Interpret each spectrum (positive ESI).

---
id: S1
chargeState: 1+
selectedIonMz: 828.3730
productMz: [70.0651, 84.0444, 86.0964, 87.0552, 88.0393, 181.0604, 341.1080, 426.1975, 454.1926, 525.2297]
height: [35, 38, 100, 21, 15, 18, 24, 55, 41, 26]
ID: Small ions: 88.0393 C3H6NO2+, 87.0552 C3H7N2O+, 86.0964 C5H12N+, 84.0444 C4H6NO+, 70.0651 C4H8N+. Often a marker: 86.0964 (leucine or isoleucine immonium), 84.0444 (glutamate or glutamine fragment), 70.0651 (proline immonium); isomers are possible. It comes off at 4.1 min.

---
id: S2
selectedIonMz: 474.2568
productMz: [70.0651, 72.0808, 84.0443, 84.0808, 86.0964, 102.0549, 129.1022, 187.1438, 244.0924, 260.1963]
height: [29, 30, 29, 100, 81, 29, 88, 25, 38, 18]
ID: Peaks explained: 129.1022 C6H13N2O+, 86.0964 C5H12N+, 84.0808 C5H10N+. Tentative composition C20H36N5O8+. It comes off at 3.7 min.

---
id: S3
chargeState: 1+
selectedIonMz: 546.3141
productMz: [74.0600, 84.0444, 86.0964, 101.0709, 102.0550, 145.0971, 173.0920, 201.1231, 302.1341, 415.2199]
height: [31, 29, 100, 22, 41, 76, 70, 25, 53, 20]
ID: Tentative composition C24H44N5O9+. It comes off at 4.1 min.

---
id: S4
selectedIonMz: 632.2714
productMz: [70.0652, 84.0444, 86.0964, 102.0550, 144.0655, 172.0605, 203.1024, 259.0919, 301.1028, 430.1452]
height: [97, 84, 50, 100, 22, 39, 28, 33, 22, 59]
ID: Small ions: 172.0605 C7H10NO4+, 102.0550 C4H8NO2+, 86.0964 C5H12N+, 84.0444 C4H6NO+, 70.0652 C4H8N+. Often a marker: 86.0964 (leucine or isoleucine immonium), 84.0444 (glutamate or glutamine fragment), 70.0652 (proline immonium); isomers are possible. It comes off at 3.7 min.

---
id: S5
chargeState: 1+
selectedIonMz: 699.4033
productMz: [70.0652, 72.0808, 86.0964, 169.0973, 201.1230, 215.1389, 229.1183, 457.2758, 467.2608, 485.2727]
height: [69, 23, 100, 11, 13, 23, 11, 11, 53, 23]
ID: Small ions: 169.0973 C8H13N2O2+, 86.0964 C5H12N+, 72.0808 C4H10N+, 70.0652 C4H8N+. Often a marker: 86.0964 (leucine or isoleucine immonium), 70.0652 (proline immonium); isomers are possible. It comes off at 4.1 min.

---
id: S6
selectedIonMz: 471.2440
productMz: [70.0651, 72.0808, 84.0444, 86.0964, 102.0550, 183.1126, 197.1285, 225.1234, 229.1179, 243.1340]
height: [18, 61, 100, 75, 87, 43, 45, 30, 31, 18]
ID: Likely formula C21H34N4O8 ([M+H]+, ion C21H35N4O8+). It comes off at 4.4 min.

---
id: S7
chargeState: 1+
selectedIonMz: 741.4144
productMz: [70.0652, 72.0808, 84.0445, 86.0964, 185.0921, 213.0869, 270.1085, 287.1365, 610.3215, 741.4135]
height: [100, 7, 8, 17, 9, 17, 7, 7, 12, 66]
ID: Small ions: 86.0964 C5H12N+, 84.0445 C4H6NO+, 72.0808 C4H10N+, 70.0652 C4H8N+. Often a marker: 86.0964 (leucine or isoleucine immonium), 70.0652 (proline immonium); isomers are possible. It comes off at 4.1 min.

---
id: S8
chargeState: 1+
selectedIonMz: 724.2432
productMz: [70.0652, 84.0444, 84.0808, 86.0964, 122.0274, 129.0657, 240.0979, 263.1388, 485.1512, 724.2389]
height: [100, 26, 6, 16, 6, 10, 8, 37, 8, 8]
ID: Small ions: 129.0657 C5H9N2O2+, 86.0964 C5H12N+, 84.0808 C5H10N+, 84.0444 C4H6NO+, 70.0652 C4H8N+. Often a marker: 86.0964 (leucine or isoleucine immonium), 84.0444 (glutamate or glutamine fragment), 70.0652 (proline immonium); isomers are possible. It comes off at 3.8 min.

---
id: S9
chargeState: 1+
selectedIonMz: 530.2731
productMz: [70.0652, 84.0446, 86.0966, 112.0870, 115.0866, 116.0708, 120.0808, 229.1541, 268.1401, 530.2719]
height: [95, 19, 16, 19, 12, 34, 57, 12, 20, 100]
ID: Likely formula C25H35N7O6 ([M+H]+, ion C25H36N7O6+). Class: Polypeptides. It comes off at 3.9 min.

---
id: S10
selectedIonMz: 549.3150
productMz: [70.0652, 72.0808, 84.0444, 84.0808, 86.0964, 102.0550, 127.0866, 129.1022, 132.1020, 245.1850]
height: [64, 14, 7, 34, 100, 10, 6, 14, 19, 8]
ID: Small ions: 132.1020 C6H14NO2+, 129.1022 C6H13N2O+, 86.0964 C5H12N+, 84.0808 C5H10N+, 70.0652 C4H8N+. Often a marker: 86.0964 (leucine or isoleucine immonium), 84.0808 (lysine or pipecolate immonium), 70.0652 (proline immonium); isomers are possible. It comes off at 4.2 min.

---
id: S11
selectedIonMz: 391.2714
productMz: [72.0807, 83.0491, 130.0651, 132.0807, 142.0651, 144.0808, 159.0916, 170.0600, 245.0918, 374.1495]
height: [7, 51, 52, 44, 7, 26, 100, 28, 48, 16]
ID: Small ions: 159.0916 C10H11N2+, 144.0808 C10H10N+, 132.0807 C9H10N+, 130.0651 C9H8N+, 83.0491 C5H7O+. Often a marker: 159.0916 (tryptophan immonium), 130.0651 (indole methylene); isomers are possible. It comes off at 4.3 min.

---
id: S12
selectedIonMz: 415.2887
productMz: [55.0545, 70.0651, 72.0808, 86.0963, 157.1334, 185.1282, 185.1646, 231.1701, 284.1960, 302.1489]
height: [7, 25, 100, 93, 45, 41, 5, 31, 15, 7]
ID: Small ions: 157.1334 C8H17N2O+, 86.0963 C5H12N+, 72.0808 C4H10N+, 70.0651 C4H8N+, 55.0545 C4H7+. Often a marker: 86.0963 (leucine or isoleucine immonium), 70.0651 (proline immonium); isomers are possible. It comes off at 4.4 min.

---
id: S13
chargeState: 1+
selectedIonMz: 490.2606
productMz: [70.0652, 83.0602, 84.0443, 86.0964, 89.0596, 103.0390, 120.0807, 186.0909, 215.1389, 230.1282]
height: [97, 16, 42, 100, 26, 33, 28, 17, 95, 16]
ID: Small ions: 120.0807 C8H10N+, 103.0390 C4H7O3+, 86.0964 C5H12N+, 84.0443 C4H6NO+, 70.0652 C4H8N+. Often a marker: 120.0807 (phenylalanine immonium), 86.0964 (leucine or isoleucine immonium), 84.0443 (glutamate or glutamine fragment); isomers are possible. It comes off at 4.1 min.

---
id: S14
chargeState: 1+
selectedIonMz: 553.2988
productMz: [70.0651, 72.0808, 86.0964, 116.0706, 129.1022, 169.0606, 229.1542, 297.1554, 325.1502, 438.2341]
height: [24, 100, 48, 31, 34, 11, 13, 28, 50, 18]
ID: Likely formula C25H40N6O8 ([M+H]+, ion C25H41N6O8+). Class: Polypeptides. It comes off at 4.3 min.
Candidates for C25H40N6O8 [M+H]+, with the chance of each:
CC(C)CC(NC(=O)C(NC(=O)CNC(=O)CNC(=O)C1CCC(=O)N1)C(C)C)C(=O)N1CCCC1C(=O)O (in silico), p=7%
CCC(C)C(NC(=O)C(NC(=O)CNC(=O)CNC(=O)C1CCC(=O)N1)C(C)C)C(=O)N1CCCC1C(=O)O (in silico), p=5%
other, p=88%

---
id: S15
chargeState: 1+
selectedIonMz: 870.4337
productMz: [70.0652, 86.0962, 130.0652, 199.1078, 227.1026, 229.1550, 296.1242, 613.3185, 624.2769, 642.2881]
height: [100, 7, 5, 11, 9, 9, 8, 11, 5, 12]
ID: Small ions: 130.0652 C9H8N+, 86.0962 C5H12N+, 70.0652 C4H8N+. Often a marker: 70.0652 (proline immonium); isomers are possible. It comes off at 4.2 min.

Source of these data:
Source: Homo sapiens
Acquired on: Q Exactive
Sample: clinical group: cystic fibrosis; treatment: before Trikafta
Title: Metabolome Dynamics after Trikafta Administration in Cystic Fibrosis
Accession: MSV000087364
